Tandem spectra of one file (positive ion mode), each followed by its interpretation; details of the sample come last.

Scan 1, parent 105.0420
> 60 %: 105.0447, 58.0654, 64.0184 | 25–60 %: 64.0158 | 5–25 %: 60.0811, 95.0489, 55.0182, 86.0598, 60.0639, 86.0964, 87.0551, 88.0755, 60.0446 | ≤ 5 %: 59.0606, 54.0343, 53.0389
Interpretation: Low-mass fragments fit 60.0446 C2H6NO+. No formula scored well. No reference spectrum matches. Elutes at 9.8 min.

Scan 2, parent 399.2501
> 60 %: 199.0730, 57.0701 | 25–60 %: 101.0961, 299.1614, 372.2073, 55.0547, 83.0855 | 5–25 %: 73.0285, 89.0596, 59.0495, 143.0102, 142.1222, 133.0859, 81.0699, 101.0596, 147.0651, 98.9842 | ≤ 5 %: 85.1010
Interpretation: Likely Tri(butoxyethyl)phosphate, CCCCOCCOP(=O)(OCCOCCCC)OCCOCCCC (C18H39O7P, [M+H]+). Elutes at 10.2 min.
Possible structures for C18H39O7P [M+H]+ (probability): Tri(butoxyethyl)phosphate, CCCCOCCOP(=O)(OCCOCCCC)OCCOCCCC, p=0.77; something else, p=0.23
Peak assignments: 55.0547 C4H7+; 57.0701 C4H9+ from *CCCC; 59.0495 C3H7O+; 73.0285 C3H5O2+; 81.0699 C6H9+; 83.0855 C6H11+; 85.1010 C6H13+; 89.0596 C4H9O2+; 98.9842 H4O4P+; 101.0596 C5H9O2+; 101.0961 C6H13O+ from *CCOCCCC; 133.0859 C6H13O3+; 143.0102 C2H8O5P+; 147.0651 C6H11O4+; 199.0730 C6H16O5P+; 299.1614 C12H28O6P+ from *OP(=O)(OCCOCCCC)OCCOCCCC

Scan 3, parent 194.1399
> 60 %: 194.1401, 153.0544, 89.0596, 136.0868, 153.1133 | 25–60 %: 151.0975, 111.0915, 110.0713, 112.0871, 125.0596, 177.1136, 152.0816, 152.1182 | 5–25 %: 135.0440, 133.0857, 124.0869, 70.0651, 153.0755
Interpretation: Tentative composition C9H16N5+. Elutes at 10.2 min.
Peak assignments: 70.0651 C4H8N+; 110.0713 C5H8N3+; 111.0915 C6H11N2+; 112.0871 C5H10N3+; 124.0869 C6H10N3+; 136.0868 C7H10N3+; 151.0975 C7H11N4+; 152.1182 C8H14N3+; 153.1133 C7H13N4+; 194.1401 C9H16N5+ precursor

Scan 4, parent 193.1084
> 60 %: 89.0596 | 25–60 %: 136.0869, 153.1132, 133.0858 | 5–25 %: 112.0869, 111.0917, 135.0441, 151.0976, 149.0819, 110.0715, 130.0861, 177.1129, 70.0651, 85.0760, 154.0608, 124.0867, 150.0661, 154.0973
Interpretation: Tentative composition C9H13N4O+. This ion alone may not settle the call. Elutes at 9.9 min.
Peak assignments: 70.0651 C4H8N+; 85.0760 C4H9N2+; 110.0715 C5H8N3+; 111.0917 C6H11N2+; 112.0869 C5H10N3+; 124.0867 C6H10N3+; 136.0869 C7H10N3+; 149.0819 C7H9N4+; 150.0661 C7H8N3O+; 151.0976 C7H11N4+; 154.0973 C7H12N3O+

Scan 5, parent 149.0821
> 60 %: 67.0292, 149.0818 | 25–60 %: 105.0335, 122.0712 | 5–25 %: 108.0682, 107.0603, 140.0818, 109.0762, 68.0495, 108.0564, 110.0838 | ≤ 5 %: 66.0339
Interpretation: Likely formula C7H8N4 ([M+H]+, ion C7H9N4+). Elutes at 10.2 min.
Possible structures for C7H8N4 [M+H]+ (probability): (4,6-Dimethylpyrimidin-2-yl)cyanamide, Cc1cc(C)nc(NC#N)n1, p=0.09; (2,6-dimethylpyrimidin-4-yl)cyanamide, Cc1cc(NC#N)nc(C)n1, p=0.09; 5,7-dimethyl-[1,2,4]triazolo[1,5-a]pyrimidine, Cc1cc(C)n2ncnc2n1, p=0.06; something else, p=0.76
Peak assignments: 66.0339 C4H4N+; 67.0292 C3H3N2+; 68.0495 C4H6N+; 107.0603 C6H7N2+; 108.0564 C5H6N3+; 108.0682 C6H8N2+•; 109.0762 C6H9N2+; 122.0712 C6H8N3+; 149.0818 C7H9N4+ precursor

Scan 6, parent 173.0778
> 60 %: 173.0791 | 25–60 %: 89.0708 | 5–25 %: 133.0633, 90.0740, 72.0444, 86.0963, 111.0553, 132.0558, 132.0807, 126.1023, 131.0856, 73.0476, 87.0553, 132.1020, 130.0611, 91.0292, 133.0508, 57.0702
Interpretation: Low-mass fragments fit 111.0553 C5H7N2O+, 57.0702 C4H9+. No formula scored well. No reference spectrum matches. Elutes at 9.9 min.

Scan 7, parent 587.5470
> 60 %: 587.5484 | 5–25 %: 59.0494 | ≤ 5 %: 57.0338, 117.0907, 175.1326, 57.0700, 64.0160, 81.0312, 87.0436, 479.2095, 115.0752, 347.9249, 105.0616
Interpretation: Tentatively N-[2-(hexadecanoylamino)ethyl]octadecanamide, CCCCCCCCCCCCCCCCCC(=O)NCCNC(=O)CCCCCCCCCCCCCCC or a related isomer (C36H72N2O2, [M+Na]+). This ion alone may not settle the call. Elutes at 10.2 min.
Peak assignments: 57.0338 C3H5O+; 57.0700 C4H9+; 59.0494 C3H7O+; 64.0160 C2H3NNa+; 81.0312 C3H6NaO+; 87.0436 C4H7O2+; 115.0752 C6H11O2+; 117.0907 C6H13O2+; 587.5484 C36H72N2NaO2+ precursor

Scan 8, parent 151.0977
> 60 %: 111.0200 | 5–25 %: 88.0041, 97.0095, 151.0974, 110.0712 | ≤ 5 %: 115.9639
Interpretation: Tentative composition C7H11N4+. Much of the strong signal is not assigned to this ion. Elutes at 10.1 min.

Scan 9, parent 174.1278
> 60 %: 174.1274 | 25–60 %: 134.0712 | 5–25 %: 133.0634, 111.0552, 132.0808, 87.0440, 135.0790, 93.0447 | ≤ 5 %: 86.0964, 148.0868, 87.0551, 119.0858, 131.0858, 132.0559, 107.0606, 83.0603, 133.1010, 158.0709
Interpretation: Tentative composition C12H16N+. Elutes at 9.8 min.

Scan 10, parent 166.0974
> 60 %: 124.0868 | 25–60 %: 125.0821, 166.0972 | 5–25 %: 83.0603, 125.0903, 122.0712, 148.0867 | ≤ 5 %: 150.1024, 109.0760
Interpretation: Likely formula C8H11N3O ([M+H]+, ion C8H12N3O+). Elutes at 10.1 min.
Possible structures for C8H11N3O [M+H]+ (probability): N-(2,5-dimethylpyrimidin-4-yl)acetamide, CC(=O)Nc1nc(C)ncc1C (in silico), p=0.09; CC(=O)Nc1cnc(C)nc1C (in silico), p=0.04; CC(=O)Nc1nc(C)cnc1C (in silico), p=0.04; something else, p=0.83
Peak assignments: 83.0603 C4H7N2+; 109.0760 C6H9N2+; 122.0712 C6H8N3+; 124.0868 C6H10N3+; 148.0867 C8H10N3+; 166.0972 C8H12N3O+ precursor

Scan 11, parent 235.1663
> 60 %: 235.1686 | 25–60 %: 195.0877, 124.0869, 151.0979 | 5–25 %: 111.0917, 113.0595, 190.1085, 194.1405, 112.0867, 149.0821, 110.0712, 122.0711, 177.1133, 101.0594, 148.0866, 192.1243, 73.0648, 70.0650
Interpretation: Neutral losses: C2H7N to 190.1085. Low-mass fragments fit 151.0979 C7H11N4+, 149.0821 C7H9N4+, 148.0866 C8H10N3+, 124.0869 C6H10N3+, 122.0711 C6H8N3+, 113.0595 C6H9O2+, 112.0867 C5H10N3+, 110.0712 C5H8N3+, 101.0594 C5H9O2+, 73.0648 C4H9O+, 70.0650 C4H8N+. Possible markers: 110.0712 (histidine immonium), 70.0650 (proline immonium). No formula scored well. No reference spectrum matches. Elutes at 10.0 min.

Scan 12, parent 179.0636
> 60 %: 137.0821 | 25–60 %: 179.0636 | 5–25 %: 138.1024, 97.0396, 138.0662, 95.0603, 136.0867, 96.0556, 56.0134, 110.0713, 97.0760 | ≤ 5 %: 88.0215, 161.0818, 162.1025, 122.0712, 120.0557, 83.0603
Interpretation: Low-mass fragments fit 95.0603 C5H7N2+. No formula scored well. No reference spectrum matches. Elutes at 10.1 min.

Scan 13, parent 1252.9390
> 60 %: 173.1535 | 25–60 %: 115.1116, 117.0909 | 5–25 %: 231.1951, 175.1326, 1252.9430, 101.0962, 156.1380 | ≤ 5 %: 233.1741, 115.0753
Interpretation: Low-mass fragments fit 173.1535 C10H21O2+, 156.1380 C9H18NO+, 117.0909 C6H13O2+, 115.1116 C7H15O+, 101.0962 C6H13O+. No formula scored well. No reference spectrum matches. Elutes at 9.9 min.

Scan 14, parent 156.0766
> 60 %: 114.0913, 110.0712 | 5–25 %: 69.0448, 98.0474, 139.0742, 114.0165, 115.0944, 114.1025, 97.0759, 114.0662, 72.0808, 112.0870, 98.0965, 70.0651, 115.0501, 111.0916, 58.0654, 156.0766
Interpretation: Composition C6H10N3O2+; not identified further. Elutes at 9.9 min.

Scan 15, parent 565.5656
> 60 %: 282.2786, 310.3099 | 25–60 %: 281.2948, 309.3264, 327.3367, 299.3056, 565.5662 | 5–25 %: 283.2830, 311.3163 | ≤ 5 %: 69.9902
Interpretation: [M+H]+ of C36H72N2O2; probably N-[2-(hexadecanoylamino)ethyl]octadecanamide, CCCCCCCCCCCCCCCCCC(=O)NCCNC(=O)CCCCCCCCCCCCCCC or a near isomer. Likely class: Fatty Acyls. Elutes at 10.0 min.
Possible structures for C36H72N2O2 [M+H]+ (probability): N-[2-(hexadecanoylamino)ethyl]octadecanamide, CCCCCCCCCCCCCCCCCC(=O)NCCNC(=O)CCCCCCCCCCCCCCC, p=0.73; something else, p=0.27
Peak assignments: 281.2948 C18H37N2+; 282.2786 C18H36NO+; 299.3056 C18H39N2O+; 309.3264 C20H41N2+; 310.3099 C20H40NO+; 327.3367 C20H43N2O+; 565.5662 C36H73N2O2+ precursor

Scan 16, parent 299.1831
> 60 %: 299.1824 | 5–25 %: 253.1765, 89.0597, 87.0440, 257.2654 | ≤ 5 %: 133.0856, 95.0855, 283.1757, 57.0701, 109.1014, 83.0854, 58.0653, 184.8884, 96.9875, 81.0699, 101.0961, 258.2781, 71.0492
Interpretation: Tentative composition C14H28NaO5+. This ion alone may not settle the call. Elutes at 9.9 min.
Peak assignments: 57.0701 C4H9+; 71.0492 C4H7O+; 81.0699 C6H9+; 83.0854 C6H11+; 87.0440 C4H7O2+; 89.0597 C4H9O2+; 95.0855 C7H11+; 101.0961 C6H13O+; 109.1014 C8H13+; 133.0856 C6H13O3+; 253.1765 C13H26NaO3+; 299.1824 C14H28NaO5+ precursor

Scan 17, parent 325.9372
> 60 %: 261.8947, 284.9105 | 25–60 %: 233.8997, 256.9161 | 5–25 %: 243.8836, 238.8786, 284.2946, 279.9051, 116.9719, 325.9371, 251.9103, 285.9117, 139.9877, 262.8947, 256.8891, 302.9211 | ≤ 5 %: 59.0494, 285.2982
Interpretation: Likely inorganic or metal-containing ion. Elutes at 9.9 min.

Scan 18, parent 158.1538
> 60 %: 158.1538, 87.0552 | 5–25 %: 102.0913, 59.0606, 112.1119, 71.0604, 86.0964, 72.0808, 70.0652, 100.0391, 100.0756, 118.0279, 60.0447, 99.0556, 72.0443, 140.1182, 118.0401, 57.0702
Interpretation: Likely formula C9H19NO ([M+H]+, ion C9H20NO+). Elutes at 10.1 min.

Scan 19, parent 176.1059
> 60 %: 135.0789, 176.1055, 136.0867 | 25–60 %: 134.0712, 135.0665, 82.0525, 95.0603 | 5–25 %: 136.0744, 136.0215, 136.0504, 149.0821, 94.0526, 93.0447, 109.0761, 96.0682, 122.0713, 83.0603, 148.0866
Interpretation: Low-mass fragments fit 149.0821 C7H9N4+, 148.0866 C8H10N3+, 136.0867 C7H10N3+, 135.0665 C6H7N4+, 134.0712 C7H8N3+, 122.0713 C6H8N3+, 109.0761 C6H9N2+. No formula scored well. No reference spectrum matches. Elutes at 10.2 min.

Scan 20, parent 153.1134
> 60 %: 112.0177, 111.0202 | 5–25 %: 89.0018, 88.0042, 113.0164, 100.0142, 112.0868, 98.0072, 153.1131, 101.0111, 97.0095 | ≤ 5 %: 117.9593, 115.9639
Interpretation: Composition C7H13N4+; not identified further. A better scan would help confirm this. Much of the strong signal is not assigned to this ion. Elutes at 9.9 min.

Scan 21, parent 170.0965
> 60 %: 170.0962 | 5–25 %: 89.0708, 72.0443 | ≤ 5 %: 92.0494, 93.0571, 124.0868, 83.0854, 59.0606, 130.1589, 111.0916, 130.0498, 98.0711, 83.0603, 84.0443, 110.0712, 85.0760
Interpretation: Tentative composition C12H12N+. Possibly formed in the source. Elutes at 10.1 min.

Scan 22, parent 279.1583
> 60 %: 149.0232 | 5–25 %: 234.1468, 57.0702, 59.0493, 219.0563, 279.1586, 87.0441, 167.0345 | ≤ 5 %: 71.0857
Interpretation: Likely formula C16H22O4 ([M+H]+, ion C16H23O4+). Elutes at 10.2 min.
Possible structures for C16H22O4 [M+H]+ (probability): Dibutyl phthalate, CCCCOC(=O)c1ccccc1C(=O)OCCCC, p=0.20; MEHP, CCCCC(CC)COC(=O)c1ccccc1C(=O)O, p=0.11; Diisobutyl phthalate, CC(C)COC(=O)c1ccccc1C(=O)OCC(C)C, p=0.10; Octyl hydrogen phthalate, CCCCCCCCOC(=O)c1ccccc1C(=O)O, p=0.04; something else, p=0.55
Peak assignments: 57.0702 C4H9+; 59.0493 C3H7O+; 71.0857 C5H11+; 87.0441 C4H7O2+; 149.0232 C8H5O3+; 167.0345 C8H7O4+; 279.1586 C16H23O4+ precursor

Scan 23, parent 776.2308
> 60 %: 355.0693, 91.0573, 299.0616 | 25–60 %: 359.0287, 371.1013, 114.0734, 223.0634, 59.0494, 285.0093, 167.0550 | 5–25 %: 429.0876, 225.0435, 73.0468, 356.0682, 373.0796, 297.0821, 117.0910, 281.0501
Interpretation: Low-mass fragments fit 117.0910 C6H13O2+, 59.0494 C3H7O+. No formula scored well. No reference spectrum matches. Elutes at 10.0 min.

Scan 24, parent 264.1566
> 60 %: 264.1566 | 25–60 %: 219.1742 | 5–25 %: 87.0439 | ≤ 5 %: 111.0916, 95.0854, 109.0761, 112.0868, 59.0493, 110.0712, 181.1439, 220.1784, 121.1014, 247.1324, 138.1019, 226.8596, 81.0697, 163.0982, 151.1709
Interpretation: Likely siloxane background ion. A better scan would help confirm this. Elutes at 10.1 min.

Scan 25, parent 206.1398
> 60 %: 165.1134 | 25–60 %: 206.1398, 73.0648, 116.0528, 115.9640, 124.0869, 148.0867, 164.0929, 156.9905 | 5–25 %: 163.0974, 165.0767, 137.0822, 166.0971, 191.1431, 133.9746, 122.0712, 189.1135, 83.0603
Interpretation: Composition C10H16N5+; not identified further. A better scan would help confirm this. Elutes at 10.2 min.
Peak assignments: 83.0603 C4H7N2+; 122.0712 C6H8N3+; 124.0869 C6H10N3+; 137.0822 C6H9N4+; 148.0867 C8H10N3+; 163.0974 C8H11N4+; 164.0929 C7H10N5+; 165.1134 C8H13N4+; 189.1135 C10H13N4+; 206.1398 C10H16N5+ precursor

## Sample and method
Source given for the study: built environment
Mass spectrometer: Q Exactive
Method: C18 positive ESI Q Exactive Plus
Setting: research building
Extract: 50% ethanol
Surface location: stair_handrail
Material: wood surface swab
Title: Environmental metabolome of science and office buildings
